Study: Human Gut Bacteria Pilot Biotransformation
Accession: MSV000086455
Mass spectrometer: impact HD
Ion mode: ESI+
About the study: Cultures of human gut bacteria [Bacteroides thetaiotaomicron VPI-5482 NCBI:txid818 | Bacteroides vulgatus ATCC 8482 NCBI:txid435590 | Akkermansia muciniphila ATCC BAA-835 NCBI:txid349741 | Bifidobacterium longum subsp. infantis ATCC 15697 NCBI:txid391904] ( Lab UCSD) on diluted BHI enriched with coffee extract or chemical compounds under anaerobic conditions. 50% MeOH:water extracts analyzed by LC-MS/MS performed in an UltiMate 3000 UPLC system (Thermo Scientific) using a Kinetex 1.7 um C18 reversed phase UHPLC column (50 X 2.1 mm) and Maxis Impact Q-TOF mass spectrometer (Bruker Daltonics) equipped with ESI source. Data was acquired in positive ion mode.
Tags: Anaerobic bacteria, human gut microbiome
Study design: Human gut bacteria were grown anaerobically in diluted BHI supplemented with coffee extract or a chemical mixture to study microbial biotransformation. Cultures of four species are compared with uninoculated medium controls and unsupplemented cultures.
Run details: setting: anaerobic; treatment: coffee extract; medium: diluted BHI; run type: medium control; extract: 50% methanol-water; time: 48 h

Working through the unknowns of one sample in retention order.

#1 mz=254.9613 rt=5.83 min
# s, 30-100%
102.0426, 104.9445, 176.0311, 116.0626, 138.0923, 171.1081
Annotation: Reads as inorganic or metal-containing ion. This scan alone may not settle the call.

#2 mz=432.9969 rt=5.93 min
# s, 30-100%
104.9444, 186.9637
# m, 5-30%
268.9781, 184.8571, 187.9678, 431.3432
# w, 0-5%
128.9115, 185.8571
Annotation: Reads as inorganic or metal-containing ion.

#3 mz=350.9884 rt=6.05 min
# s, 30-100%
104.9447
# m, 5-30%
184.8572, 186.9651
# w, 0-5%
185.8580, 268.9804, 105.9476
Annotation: Reads as inorganic or metal-containing ion.

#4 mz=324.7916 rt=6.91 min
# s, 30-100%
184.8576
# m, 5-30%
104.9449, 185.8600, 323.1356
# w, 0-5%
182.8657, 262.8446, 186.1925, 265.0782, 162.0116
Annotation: Reads as inorganic or metal-containing ion.

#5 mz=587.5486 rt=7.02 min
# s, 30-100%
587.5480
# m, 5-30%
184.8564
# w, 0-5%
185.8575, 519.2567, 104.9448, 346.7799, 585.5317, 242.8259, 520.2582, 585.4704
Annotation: Reads as inorganic or metal-containing ion.

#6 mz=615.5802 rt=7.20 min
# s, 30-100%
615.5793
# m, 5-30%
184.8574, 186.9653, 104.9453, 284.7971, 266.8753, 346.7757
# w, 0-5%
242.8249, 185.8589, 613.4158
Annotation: Reads as inorganic or metal-containing ion.

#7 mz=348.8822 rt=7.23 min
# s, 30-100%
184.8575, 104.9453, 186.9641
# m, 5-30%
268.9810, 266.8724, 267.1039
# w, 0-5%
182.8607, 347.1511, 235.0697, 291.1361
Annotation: Reads as inorganic or metal-containing ion.

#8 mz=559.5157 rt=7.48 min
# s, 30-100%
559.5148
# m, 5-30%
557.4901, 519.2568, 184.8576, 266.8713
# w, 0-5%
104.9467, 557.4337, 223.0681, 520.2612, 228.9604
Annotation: Reads as inorganic or metal-containing ion. This scan alone may not settle the call.
